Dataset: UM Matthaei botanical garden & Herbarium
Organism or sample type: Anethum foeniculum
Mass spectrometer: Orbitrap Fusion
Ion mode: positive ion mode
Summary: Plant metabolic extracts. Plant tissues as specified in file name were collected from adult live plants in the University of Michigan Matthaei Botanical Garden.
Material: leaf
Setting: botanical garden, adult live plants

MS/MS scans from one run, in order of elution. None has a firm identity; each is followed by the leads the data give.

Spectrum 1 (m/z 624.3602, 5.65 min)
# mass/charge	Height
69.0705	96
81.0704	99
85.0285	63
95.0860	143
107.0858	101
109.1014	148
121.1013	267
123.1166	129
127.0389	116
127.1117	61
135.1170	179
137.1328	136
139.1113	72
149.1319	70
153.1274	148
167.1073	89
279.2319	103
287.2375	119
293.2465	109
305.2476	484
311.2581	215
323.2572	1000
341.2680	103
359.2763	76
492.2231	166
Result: Fragments with one fitting formula: 167.1073 C10H15O2+, 149.1319 C11H17+, 137.1328 C10H17+, 135.1170 C10H15+, 123.1166 C9H15+, 121.1013 C9H13+, 109.1014 C8H13+, 107.0858 C8H11+, 95.0860 C7H11+, 85.0285 C4H5O2+, 81.0704 C6H9+, 69.0705 C5H9+. Formula candidates: C29H54NO13+ 0.47.

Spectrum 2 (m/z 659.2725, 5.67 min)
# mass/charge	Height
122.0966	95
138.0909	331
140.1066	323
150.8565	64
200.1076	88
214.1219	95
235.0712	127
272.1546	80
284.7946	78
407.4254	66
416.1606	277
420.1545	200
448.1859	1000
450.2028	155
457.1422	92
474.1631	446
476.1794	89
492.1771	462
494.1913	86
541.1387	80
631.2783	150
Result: Neutral losses: CO to 631.2783. Fragments with one fitting formula: 122.0966 C8H12N+.

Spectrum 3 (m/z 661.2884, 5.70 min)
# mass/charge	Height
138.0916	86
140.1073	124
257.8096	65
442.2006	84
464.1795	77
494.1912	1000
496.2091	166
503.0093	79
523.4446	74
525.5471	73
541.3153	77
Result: C35H41N4O9+; most likely C35H40N4O9 as [M+H]+. No structure assigned. Class: Tetrapyrroles and derivatives. This scan alone may not settle the call.
Peak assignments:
  496.2091 = C26H30N3O7+
  494.1912 = C26H28N3O7+
  442.2006 = C28H28NO4+
  140.1073 = C8H14NO+
  138.0916 = C8H12NO+

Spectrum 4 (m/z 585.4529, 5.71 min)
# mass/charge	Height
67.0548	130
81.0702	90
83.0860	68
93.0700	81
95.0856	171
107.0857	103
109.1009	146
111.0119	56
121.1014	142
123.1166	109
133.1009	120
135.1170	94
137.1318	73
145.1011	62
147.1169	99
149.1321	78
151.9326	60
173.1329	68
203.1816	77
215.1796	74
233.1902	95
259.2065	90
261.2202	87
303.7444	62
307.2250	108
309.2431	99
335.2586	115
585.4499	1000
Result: Tentative composition C37H61O5+.
Peak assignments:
  585.4499 = C37H61O5+ precursor
  335.2586 = C21H35O3+
  309.2431 = C19H33O3+
  261.2202 = C18H29O+
  259.2065 = C18H27O+
  233.1902 = C16H25O+
  215.1796 = C16H23+
  173.1329 = C13H17+
  149.1321 = C11H17+
  147.1169 = C11H15+
  145.1011 = C11H13+
  137.1318 = C10H17+
  135.1170 = C10H15+
  133.1009 = C10H13+
  123.1166 = C9H15+
  121.1014 = C9H13+
  109.1009 = C8H13+
  107.0857 = C8H11+
  95.0856 = C7H11+
  93.0700 = C7H9+
  83.0860 = C6H11+
  81.0702 = C6H9+
  67.0548 = C5H7+

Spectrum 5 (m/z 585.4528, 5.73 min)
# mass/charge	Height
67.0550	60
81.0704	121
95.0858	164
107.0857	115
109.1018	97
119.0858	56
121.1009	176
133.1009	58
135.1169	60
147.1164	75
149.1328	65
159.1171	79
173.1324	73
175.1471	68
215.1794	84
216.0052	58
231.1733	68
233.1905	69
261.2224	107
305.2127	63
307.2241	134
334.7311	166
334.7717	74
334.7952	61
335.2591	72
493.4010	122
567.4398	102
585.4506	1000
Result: Tentative composition C37H61O5+.
Peak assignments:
  585.4506 = C37H61O5+ precursor
  567.4398 = C37H59O4+ (H2O lost)
  335.2591 = C21H35O3+
  305.2127 = C19H29O3+
  261.2224 = C18H29O+
  233.1905 = C16H25O+
  215.1794 = C16H23+
  173.1324 = C13H17+
  159.1171 = C12H15+
  149.1328 = C11H17+
  147.1164 = C11H15+
  135.1169 = C10H15+
  133.1009 = C10H13+
  121.1009 = C9H13+
  119.0858 = C9H11+
  109.1018 = C8H13+
  107.0857 = C8H11+
  95.0858 = C7H11+
  81.0704 = C6H9+
  67.0550 = C5H7+

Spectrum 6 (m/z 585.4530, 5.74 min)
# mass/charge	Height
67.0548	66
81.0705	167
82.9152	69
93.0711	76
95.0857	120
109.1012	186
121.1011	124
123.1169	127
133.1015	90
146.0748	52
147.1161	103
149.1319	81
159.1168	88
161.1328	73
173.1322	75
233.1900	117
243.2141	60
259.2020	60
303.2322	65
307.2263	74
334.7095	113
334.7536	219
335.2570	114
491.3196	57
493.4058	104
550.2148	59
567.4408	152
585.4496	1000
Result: Tentative composition C37H61O5+.
Peak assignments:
  585.4496 = C37H61O5+ precursor
  567.4408 = C37H59O4+ (H2O lost)
  493.4058 = C34H53O2+ (C3H8O3 lost)
  335.2570 = C21H35O3+
  307.2263 = C19H31O3+
  303.2322 = C20H31O2+
  233.1900 = C16H25O+
  173.1322 = C13H17+
  161.1328 = C12H17+
  159.1168 = C12H15+
  149.1319 = C11H17+
  147.1161 = C11H15+
  133.1015 = C10H13+
  123.1169 = C9H15+
  121.1011 = C9H13+
  109.1012 = C8H13+
  95.0857 = C7H11+
  81.0705 = C6H9+
  67.0548 = C5H7+

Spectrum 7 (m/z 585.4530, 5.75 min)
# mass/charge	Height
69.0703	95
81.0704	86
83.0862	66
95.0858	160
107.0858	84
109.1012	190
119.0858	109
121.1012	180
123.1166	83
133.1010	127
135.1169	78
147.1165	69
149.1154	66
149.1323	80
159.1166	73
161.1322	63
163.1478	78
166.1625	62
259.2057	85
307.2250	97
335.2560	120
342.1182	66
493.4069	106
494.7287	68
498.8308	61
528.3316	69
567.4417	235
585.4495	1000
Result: Tentative composition C37H61O5+.
Peak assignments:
  585.4495 = C37H61O5+ precursor
  567.4417 = C37H59O4+ (H2O lost)
  493.4069 = C34H53O2+ (C3H8O3 lost)
  259.2057 = C18H27O+
  163.1478 = C12H19+
  161.1322 = C12H17+
  159.1166 = C12H15+
  149.1323 = C11H17+
  147.1165 = C11H15+
  135.1169 = C10H15+
  133.1010 = C10H13+
  123.1166 = C9H15+
  121.1012 = C9H13+
  119.0858 = C9H11+
  109.1012 = C8H13+
  107.0858 = C8H11+
  95.0858 = C7H11+
  83.0862 = C6H11+
  81.0704 = C6H9+
  69.0703 = C5H9+

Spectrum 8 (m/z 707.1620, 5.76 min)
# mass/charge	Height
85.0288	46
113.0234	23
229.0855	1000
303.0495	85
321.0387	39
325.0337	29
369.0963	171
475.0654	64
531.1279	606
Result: Neutral losses: C6H8O6 to 531.1279. Formula candidates: C35H31O16+ 0.77. If right, neutral C35H30O16, [M+H]+. If C35H31O16+: assigned ions: 531.1279 C29H23O10+, 475.0654 C25H15O10+, 369.0963 C20H17O7+, 303.0495 C15H11O7+, 229.0855 C14H13O3+, 85.0288 C4H5O2+.
